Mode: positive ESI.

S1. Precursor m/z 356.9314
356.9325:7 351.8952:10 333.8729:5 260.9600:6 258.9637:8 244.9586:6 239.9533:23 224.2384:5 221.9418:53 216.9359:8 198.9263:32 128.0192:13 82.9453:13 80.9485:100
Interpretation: Likely inorganic or metal-containing ion. It comes off at 35 s.

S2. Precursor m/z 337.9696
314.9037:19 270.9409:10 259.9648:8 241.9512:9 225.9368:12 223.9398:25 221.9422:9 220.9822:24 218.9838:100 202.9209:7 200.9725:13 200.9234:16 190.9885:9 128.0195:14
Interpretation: Likely inorganic or metal-containing ion. It comes off at 35 s.

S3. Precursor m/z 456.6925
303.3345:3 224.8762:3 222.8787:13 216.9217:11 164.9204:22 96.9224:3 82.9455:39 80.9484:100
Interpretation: Likely inorganic or metal-containing ion. It comes off at 43 s.

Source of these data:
Source given for the study: environmental samples
Mass spectrometer: Q Exactive HF
Preparation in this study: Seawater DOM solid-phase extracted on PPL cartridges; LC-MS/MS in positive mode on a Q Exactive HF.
Run details: method: LC-MS/MS positive mode, Q Exactive HF; setting: incubation experiment E2; extract: PPL solid-phase extraction; material: seawater dissolved organic matter
Project: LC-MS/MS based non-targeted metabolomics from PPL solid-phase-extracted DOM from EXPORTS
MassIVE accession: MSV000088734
